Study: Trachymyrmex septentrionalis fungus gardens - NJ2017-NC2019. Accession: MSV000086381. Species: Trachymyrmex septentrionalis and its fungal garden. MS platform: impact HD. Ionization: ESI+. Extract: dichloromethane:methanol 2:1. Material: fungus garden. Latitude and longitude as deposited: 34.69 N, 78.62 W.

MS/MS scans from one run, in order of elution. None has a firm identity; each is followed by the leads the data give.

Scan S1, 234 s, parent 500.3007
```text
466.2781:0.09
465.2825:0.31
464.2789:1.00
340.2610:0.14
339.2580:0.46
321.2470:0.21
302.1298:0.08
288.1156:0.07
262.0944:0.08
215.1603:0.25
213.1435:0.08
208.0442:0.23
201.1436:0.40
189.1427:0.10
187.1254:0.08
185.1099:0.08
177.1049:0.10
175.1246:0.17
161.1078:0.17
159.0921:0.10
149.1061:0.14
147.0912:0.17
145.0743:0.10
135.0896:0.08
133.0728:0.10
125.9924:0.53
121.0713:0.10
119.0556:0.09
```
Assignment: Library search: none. No formula scored well. Neutral losses: 2 H2O to 464.2789. Low-mass fragments fit 161.1078 C10H13N2+, 159.0921 C10H11N2+.

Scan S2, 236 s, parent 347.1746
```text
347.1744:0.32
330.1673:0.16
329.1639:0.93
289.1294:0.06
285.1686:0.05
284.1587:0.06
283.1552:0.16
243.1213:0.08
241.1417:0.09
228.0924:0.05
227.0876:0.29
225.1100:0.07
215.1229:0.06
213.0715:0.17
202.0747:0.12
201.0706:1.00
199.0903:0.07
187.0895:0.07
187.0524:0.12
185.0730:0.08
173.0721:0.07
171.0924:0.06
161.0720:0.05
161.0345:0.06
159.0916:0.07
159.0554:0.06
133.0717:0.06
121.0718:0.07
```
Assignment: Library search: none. No formula scored well. Neutral losses: H2O to 329.1639. Low-mass fragments fit 159.0916 C10H11N2+.

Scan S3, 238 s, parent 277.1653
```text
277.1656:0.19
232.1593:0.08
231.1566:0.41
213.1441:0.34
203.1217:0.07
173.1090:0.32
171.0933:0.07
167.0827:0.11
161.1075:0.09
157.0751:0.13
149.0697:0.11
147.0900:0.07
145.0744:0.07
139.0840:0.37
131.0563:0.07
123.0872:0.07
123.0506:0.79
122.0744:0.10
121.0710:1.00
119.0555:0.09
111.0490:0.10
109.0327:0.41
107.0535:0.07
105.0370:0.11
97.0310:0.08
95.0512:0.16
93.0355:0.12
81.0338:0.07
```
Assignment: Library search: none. No formula scored well. Low-mass fragments fit 161.1075 C10H13N2+.

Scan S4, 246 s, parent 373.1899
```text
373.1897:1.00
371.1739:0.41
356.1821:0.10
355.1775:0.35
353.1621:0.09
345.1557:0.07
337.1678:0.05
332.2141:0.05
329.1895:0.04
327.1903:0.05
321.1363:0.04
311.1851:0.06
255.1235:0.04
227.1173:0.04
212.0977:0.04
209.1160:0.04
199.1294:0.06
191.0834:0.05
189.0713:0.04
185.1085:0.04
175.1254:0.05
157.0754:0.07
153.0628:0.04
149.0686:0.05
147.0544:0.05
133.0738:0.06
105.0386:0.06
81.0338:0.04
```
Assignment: Tentative composition C22H26N2NaO2+. Another ion of the same compound would help confirm this.

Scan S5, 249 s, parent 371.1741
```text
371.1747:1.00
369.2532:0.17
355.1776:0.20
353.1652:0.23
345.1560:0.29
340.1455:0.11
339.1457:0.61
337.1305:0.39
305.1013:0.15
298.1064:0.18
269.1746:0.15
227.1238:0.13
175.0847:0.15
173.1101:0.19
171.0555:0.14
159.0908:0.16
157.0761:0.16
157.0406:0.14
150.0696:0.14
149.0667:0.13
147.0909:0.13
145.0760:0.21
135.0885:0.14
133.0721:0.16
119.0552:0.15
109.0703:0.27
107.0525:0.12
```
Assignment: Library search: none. No formula scored well. Low-mass fragments fit 157.0761 C10H9N2+, 145.0760 C9H9N2+.

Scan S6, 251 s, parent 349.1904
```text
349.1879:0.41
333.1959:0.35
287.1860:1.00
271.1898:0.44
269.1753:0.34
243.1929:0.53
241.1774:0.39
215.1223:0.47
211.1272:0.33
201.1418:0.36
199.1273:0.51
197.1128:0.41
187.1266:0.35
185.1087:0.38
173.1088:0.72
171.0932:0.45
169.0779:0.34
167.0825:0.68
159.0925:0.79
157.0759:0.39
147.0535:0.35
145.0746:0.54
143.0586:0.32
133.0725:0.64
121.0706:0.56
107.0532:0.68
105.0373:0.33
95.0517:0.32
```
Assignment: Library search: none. No formula scored well. Low-mass fragments fit 157.0759 C10H9N2+.

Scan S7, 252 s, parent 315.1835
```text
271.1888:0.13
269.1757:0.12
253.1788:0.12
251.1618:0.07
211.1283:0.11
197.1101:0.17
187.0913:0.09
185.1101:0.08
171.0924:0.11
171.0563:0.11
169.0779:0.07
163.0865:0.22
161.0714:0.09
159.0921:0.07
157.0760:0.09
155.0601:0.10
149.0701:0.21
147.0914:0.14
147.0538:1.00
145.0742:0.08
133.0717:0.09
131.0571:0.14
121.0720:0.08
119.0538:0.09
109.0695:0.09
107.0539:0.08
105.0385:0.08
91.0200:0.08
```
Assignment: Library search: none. No formula scored well. Low-mass fragments fit 159.0921 C10H11N2+, 157.0760 C10H9N2+, 147.0914 C9H11N2+.

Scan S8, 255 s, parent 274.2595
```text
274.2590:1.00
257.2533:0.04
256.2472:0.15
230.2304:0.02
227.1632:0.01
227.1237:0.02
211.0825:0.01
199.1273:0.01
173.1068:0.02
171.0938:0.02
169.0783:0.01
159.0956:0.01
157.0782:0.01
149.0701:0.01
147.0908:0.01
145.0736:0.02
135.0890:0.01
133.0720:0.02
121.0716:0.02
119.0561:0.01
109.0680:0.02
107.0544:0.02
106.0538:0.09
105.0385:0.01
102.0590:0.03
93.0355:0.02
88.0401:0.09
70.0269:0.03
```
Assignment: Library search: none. No formula scored well. Neutral losses: H2O to 256.2472.

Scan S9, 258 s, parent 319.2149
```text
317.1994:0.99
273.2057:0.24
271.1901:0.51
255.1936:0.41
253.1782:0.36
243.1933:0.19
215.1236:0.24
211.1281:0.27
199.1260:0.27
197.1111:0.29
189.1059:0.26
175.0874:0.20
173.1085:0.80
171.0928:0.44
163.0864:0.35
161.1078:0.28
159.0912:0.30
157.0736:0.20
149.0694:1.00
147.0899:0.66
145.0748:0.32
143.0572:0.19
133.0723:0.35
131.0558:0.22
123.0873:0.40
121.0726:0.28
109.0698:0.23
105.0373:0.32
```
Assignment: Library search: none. No formula scored well. Low-mass fragments fit 161.1078 C10H13N2+, 159.0912 C10H11N2+. Often a marker: 159.0912 (tryptophan immonium); isomers are possible.

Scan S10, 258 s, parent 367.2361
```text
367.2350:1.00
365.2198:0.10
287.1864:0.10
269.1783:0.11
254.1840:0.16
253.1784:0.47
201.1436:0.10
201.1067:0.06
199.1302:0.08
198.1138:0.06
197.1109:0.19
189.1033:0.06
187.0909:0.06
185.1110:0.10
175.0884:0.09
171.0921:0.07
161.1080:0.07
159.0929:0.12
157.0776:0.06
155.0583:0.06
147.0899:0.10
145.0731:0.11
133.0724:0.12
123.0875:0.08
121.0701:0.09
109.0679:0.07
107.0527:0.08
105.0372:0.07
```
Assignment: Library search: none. No formula scored well. Low-mass fragments fit 171.0921 C11H11N2+.

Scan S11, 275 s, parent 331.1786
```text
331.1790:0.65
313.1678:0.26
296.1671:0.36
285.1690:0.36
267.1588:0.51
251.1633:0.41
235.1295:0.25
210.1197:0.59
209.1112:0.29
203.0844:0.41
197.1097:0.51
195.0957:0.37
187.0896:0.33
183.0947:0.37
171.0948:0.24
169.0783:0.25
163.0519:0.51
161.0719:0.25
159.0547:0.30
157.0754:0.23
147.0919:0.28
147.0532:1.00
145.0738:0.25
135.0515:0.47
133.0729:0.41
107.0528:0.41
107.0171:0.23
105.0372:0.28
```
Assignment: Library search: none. No formula scored well. Neutral losses: H2O to 313.1678. Low-mass fragments fit 147.0919 C9H11N2+.

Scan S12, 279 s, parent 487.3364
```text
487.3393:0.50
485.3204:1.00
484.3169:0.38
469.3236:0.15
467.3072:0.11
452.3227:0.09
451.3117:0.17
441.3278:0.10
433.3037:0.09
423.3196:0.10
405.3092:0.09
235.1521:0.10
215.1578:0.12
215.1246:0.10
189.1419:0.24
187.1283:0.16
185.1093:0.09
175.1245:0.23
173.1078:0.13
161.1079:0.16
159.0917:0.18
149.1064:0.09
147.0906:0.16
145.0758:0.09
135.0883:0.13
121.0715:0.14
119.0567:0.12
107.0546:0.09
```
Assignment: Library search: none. No formula scored well. Low-mass fragments fit 173.1078 C11H13N2+, 159.0917 C10H11N2+, 145.0758 C9H9N2+. Often a marker: 159.0917 (tryptophan immonium); isomers are possible.

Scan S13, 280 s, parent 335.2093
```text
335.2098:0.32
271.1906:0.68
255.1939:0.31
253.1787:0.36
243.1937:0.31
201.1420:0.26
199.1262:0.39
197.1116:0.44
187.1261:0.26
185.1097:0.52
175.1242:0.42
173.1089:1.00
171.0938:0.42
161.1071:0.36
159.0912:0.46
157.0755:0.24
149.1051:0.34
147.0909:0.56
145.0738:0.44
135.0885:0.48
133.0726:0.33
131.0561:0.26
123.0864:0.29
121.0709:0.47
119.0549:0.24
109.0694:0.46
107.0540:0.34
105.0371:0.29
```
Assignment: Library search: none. No formula scored well. Low-mass fragments fit 161.1071 C10H13N2+, 159.0912 C10H11N2+. Often a marker: 159.0912 (tryptophan immonium); isomers are possible.

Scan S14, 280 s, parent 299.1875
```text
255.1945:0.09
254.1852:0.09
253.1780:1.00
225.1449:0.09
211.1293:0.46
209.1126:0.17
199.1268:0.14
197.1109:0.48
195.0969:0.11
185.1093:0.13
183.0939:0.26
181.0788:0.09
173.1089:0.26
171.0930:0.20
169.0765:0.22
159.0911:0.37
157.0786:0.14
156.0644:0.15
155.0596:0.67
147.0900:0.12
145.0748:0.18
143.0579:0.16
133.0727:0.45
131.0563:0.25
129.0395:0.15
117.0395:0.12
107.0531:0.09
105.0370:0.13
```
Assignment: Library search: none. No formula scored well. Low-mass fragments fit 169.0765 C11H9N2+.

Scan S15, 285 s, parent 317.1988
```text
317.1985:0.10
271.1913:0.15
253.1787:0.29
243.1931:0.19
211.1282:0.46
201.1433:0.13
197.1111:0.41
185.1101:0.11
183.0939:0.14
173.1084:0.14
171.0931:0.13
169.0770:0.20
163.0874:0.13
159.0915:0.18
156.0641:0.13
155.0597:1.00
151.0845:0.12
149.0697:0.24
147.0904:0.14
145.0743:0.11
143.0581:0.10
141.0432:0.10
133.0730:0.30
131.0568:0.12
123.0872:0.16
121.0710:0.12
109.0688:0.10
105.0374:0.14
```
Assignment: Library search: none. No formula scored well. Low-mass fragments fit 159.0915 C10H11N2+. Often a marker: 159.0915 (tryptophan immonium); isomers are possible.

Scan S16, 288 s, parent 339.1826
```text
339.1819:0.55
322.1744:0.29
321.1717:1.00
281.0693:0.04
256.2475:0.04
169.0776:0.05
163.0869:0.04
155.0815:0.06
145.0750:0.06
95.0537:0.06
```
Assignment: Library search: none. Candidate ion formulas, none certain: C19H23N4O2+ 0.37. Neutral losses: H2O to 321.1717. Low-mass fragments fit 155.0815 C7H11N2O2+.

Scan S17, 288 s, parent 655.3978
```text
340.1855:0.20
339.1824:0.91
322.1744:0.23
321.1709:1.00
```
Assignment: Tentative composition C40H56NaO6+.

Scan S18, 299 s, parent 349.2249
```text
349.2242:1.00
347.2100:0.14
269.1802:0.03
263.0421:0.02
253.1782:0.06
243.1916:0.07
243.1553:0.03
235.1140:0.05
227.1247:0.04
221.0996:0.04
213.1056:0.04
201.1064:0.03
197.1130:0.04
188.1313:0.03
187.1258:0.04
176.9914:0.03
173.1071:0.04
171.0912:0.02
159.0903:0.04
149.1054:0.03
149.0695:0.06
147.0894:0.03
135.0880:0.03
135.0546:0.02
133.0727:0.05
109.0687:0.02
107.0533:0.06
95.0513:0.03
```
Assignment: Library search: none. No formula scored well. Low-mass fragments fit 173.1071 C11H13N2+, 171.0912 C11H11N2+.

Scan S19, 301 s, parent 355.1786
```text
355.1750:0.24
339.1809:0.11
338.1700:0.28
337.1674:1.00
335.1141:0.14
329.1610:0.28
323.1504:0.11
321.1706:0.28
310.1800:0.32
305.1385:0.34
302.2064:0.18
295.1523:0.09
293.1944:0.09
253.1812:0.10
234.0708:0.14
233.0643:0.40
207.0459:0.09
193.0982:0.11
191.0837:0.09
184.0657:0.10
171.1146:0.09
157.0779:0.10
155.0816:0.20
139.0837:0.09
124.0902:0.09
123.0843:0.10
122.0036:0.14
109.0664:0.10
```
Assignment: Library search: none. No formula scored well. Neutral losses: H2O to 337.1674. Low-mass fragments fit 155.0816 C7H11N2O2+.
